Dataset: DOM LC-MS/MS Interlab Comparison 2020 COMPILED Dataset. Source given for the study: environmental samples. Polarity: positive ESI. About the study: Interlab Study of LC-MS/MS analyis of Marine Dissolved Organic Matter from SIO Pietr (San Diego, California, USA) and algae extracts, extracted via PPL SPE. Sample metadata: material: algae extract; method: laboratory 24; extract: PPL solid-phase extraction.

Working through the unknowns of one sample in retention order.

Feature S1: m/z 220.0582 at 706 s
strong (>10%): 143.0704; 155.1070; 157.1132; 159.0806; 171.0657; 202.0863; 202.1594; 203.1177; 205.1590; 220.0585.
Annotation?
The ion is C9H11NNaO4+. This ion alone may not settle the call.

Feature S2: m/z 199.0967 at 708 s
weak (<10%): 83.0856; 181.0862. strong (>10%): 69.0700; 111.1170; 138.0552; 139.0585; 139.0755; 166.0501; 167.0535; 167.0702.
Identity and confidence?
Likely formula C10H14O4 ([M+H]+, ion C10H15O4+). Some main peaks are unassigned, so the spectrum may be mixed.

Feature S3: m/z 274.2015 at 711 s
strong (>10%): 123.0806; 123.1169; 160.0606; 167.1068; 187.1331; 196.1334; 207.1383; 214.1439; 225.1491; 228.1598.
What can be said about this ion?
Tentative composition C14H28NO4+.
Assigned peaks: 228.1598 = C12H22NO3+; 225.1491 = C13H21O3+; 214.1439 = C11H20NO3+; 207.1383 = C13H19O2+; 196.1334 = C11H18NO2+; 187.1331 = C10H19O3+; 160.0606 = C6H10NO4+; 123.1169 = C9H15+; 123.0806 = C8H11O+

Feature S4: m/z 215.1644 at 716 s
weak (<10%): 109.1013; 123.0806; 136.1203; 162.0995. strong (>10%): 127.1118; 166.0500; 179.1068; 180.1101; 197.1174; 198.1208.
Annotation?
The ion is C12H23O3+. A better scan would help confirm this. Some main peaks are unassigned, so the spectrum may be mixed.

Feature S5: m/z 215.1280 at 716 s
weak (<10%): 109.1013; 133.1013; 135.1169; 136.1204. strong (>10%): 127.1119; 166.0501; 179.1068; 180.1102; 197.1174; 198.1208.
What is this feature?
Likely formula C11H18O4 ([M+H]+, ion C11H19O4+). Some main peaks are unassigned, so the spectrum may be mixed.

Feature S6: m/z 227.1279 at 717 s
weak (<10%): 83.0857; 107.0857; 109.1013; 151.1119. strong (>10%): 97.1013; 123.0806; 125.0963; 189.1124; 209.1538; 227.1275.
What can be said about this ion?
Likely formula C12H18O4 ([M+H]+, ion C12H19O4+).
Assigned peaks: 227.1275 = C12H19O4+ precursor; 189.1124 = C9H17O4+; 151.1119 = C10H15O+; 125.0963 = C8H13O+; 123.0806 = C8H11O+; 109.1013 = C8H13+; 107.0857 = C8H11+; 97.1013 = C7H13+; 83.0857 = C6H11+

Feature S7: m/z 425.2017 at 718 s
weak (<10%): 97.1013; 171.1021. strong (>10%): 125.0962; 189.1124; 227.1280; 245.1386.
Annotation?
Tentatively the lipid MGMG 9:1;O2 (C18H32O11, [M+H]+).
Assigned peaks: 245.1386 = C12H21O5+; 227.1280 = C12H19O4+; 189.1124 = C9H17O4+; 171.1021 = C9H15O3+; 125.0962 = C8H13O+; 97.1013 = C7H13+

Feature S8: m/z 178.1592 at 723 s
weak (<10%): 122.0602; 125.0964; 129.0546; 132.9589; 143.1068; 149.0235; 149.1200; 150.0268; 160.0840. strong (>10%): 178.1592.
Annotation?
Unknown.

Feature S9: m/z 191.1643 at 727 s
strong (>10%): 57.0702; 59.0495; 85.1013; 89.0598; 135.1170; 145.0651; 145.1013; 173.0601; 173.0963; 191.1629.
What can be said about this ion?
Likely formula C10H22O3 ([M+H]+, ion C10H23O3+).
Assigned peaks: 191.1629 = C10H23O3+ precursor; 89.0598 = C4H9O2+; 85.1013 = C6H13+; 59.0495 = C3H7O+; 57.0702 = C4H9+

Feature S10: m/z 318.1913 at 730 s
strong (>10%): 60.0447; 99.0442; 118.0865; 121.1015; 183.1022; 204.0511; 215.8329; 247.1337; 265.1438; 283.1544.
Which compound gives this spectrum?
Likely formula C15H24O6 ([M+NH4]+, ion C15H28NO6+).
Assigned peaks: 283.1544 = C15H23O5+; 265.1438 = C15H21O4+; 247.1337 = C15H19O3+; 204.0511 = C7H10NO6+; 183.1022 = C10H15O3+; 99.0442 = C5H7O2+

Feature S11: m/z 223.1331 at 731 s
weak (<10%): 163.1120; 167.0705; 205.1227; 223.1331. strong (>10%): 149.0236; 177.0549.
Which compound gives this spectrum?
Likely formula C13H18O3 ([M+H]+, ion C13H19O3+). Some main peaks are unassigned, so the spectrum may be mixed.

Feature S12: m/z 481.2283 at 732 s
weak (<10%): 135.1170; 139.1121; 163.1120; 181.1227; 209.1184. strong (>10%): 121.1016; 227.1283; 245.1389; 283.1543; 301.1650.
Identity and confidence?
Likely formula C21H36O12 ([M+H]+, ion C21H37O12+).
Assigned peaks: 301.1650 = C15H25O6+; 283.1543 = C15H23O5+; 245.1389 = C12H21O5+; 227.1283 = C12H19O4+; 209.1184 = C12H17O3+; 181.1227 = C11H17O2+; 163.1120 = C11H15O+; 139.1121 = C9H15O+; 135.1170 = C10H15+

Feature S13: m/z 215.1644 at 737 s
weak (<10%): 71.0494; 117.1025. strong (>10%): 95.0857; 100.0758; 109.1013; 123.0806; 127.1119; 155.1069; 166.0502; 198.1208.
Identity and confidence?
Likely formula C12H22O3 ([M+H]+, ion C12H23O3+).
Assigned peaks: 155.1069 = C9H15O2+; 127.1119 = C8H15O+; 109.1013 = C8H13+; 95.0857 = C7H11+; 71.0494 = C4H7O+

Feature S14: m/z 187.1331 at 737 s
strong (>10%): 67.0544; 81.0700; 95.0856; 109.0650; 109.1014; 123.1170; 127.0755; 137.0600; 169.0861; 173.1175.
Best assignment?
Likely formula C10H18O3 ([M+H]+, ion C10H19O3+).
Assigned peaks: 173.1175 = C9H17O3+; 127.0755 = C7H11O2+; 123.1170 = C9H15+; 109.1014 = C8H13+; 109.0650 = C7H9O+; 95.0856 = C7H11+; 81.0700 = C6H9+; 67.0544 = C5H7+

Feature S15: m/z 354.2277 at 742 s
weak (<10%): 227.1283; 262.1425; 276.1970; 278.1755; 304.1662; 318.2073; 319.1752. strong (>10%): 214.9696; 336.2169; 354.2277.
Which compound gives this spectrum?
Likely formula C19H31NO5 ([M+H]+, ion C19H32NO5+).
Assigned peaks: 354.2277 = C19H32NO5+ precursor; 336.2169 = C19H30NO4+; 318.2073 = C19H28NO3+; 278.1755 = C16H24NO3+; 276.1970 = C17H26NO2+; 227.1283 = C12H19O4+
